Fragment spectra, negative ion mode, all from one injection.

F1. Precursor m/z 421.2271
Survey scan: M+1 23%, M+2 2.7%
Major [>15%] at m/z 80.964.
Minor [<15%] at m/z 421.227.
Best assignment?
Best ion formula, uncertain: C20H37O7S-. A better scan would help confirm this. tR 13.5 min. CE 30.
Candidates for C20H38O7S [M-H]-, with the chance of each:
0.13 Docusate, CCCCC(CC)COC(=O)CC(C(=O)OCC(CC)CCCC)S(=O)(=O)O
0.03 1,4-dioctoxy-1,4-dioxobutane-2-sulfonic acid, CCCCCCCCOC(=O)CC(C(=O)OCCCCCCCC)S(=O)(=O)O
0.84 none of these
Peak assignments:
80.964 HO3S-
421.227 C20H37O7S- precursor

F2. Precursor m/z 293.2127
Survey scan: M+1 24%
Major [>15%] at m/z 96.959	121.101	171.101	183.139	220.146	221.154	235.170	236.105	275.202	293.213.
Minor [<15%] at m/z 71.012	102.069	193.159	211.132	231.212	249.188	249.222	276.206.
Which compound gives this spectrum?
A weak lead: FA 18:3;O, C18H30O3, [M-H]-. tR 13.5 min. CE 30.
Peak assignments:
71.012 C3H3O2-
121.101 C9H13- (loss of C9H16O3)
171.101 C9H15O3- (loss of C9H14)
183.139 C11H19O2- (loss of C7H10O)
193.159 C13H21O- (loss of C5H8O2)
221.154 C14H21O2- (loss of C4H8O)
231.212 C17H27- (loss of CH2O3)
235.170 C15H23O2- (loss of C3H6O)
275.202 C18H27O2- (loss of H2O)
293.213 C18H29O3- precursor

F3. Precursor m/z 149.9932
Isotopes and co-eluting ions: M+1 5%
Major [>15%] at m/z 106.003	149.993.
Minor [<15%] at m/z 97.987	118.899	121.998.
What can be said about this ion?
C5N3O3-; most likely C5HN3O3 as [M-H]-. No structure assigned. tR 13.5 min. CE 30.
Candidates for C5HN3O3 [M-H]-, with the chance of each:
0.06 [1,3]oxazolo[5,4-d]pyrimidine-2,5-dione, O=C1N=CC2=NC(=O)OC2=N1
0.05 [1,2]oxazolo[3,4-d]pyridazine-3,7-dione, O=C1N=NC=C2C(=O)ON=C12
0.89 none of these
Peak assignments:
106.003 C4N3O- (loss of CO2)
121.998 C4N3O2- (loss of CO)
149.993 C5N3O3- precursor

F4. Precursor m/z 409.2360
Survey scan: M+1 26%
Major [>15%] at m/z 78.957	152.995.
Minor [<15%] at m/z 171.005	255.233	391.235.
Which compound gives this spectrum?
Probably LPA 16:0, C19H39O7P, as [M-H]-. tR 13.5 min. CE 30.
Peak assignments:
78.957 O3P-
152.995 C3H6O5P-

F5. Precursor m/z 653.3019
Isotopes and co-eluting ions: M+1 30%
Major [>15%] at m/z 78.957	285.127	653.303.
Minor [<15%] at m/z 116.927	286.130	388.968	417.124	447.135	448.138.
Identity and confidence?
Best ion formula, uncertain: C33H51O9P2-. tR 13.5 min. CE 30.
Peak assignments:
78.957 O3P-
447.135 C19H29O8P2-
653.303 C33H51O9P2- precursor

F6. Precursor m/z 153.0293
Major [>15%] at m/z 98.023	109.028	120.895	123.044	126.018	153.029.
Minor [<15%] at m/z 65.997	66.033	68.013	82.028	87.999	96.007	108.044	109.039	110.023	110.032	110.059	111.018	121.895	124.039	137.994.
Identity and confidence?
Neutral losses: HCN to 126.018, CO2 to 109.039. tR 13.5 min. CE 30.

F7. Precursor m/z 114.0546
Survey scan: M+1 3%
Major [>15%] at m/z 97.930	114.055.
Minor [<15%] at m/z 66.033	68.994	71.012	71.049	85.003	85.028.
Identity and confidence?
Best ion formula, uncertain: C5H8NO2-. tR 13.5 min. CE 30.

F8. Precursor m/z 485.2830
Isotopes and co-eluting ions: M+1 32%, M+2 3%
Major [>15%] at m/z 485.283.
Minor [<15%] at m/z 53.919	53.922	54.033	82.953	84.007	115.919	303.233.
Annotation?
Fragments with one fitting formula: 84.007 C3H2NO2-, 54.033 C3H4N-. tR 13.6 min. CE 30.

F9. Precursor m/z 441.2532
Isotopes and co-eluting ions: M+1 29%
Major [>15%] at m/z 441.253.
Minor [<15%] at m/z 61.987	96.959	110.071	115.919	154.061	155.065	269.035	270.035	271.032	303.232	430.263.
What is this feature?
Ranked ion formulas (unconfirmed): C21H37N4O4S- (72% of fragment height). tR 13.6 min. CE 30.

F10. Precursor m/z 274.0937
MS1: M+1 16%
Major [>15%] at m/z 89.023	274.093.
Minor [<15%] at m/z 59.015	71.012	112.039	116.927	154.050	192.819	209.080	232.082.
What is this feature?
Ranked ion formulas (unconfirmed): C11H16NO7- (80% of fragment height). Fragments with one fitting formula: 89.023 C3H5O3-. tR 13.6 min. CE 30.

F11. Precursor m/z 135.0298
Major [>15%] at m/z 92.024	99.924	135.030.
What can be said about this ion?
Best ion formula, uncertain: C5H3N4O-. The spectrum may be mixed. tR 13.6 min. CE 30.

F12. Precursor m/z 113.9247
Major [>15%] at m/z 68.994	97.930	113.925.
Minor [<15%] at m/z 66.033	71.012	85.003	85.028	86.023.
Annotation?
Unassigned. The spectrum may be mixed. tR 13.6 min. CE 30.

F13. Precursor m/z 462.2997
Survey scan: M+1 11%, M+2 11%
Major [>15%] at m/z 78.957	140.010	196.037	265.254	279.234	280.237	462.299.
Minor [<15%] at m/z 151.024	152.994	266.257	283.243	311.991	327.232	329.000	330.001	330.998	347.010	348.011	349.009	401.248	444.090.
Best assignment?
Ion formula C23H45NO6P-; adduct and structure open. Likely class: Glycerophospholipids. A better scan would help confirm this. tR 13.6 min. CE 30.
Peak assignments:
78.957 O3P-
140.010 C2H7NO4P-
152.994 C3H6O5P-
265.254 C18H33O- (loss of C5H12NO5P)
279.234 C18H31O2- (loss of C5H14NO4P)
462.299 C23H45NO6P- precursor

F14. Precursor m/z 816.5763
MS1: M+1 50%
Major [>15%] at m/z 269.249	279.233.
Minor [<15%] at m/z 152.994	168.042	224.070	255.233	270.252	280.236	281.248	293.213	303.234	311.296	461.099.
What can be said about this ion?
Best ion formula, uncertain: C44H83NO10P-. tR 13.6 min. CE 30.
Peak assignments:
255.233 C16H31O2-
269.249 C17H33O2-
279.233 C18H31O2-

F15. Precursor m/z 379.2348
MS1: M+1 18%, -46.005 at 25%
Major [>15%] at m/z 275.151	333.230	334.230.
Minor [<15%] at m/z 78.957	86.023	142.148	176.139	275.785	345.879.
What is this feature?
Ranked ion formulas (unconfirmed): C24H31N2O2- (72% of fragment height). Neutral losses: CH2O2 to 333.230. tR 13.6 min. CE 30.

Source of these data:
Sample origin: Mus musculus
MS platform: Thermo Q Exactive Orbitrap
Study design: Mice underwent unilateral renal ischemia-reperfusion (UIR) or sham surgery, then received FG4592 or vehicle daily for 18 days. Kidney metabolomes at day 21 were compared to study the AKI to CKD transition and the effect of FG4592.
Material: kidney
Time: day 21 after surgery
Strain: C57BL/6
Treatment: unilateral ischemia-reperfusion (UIR)
Method: negative mode
Dataset: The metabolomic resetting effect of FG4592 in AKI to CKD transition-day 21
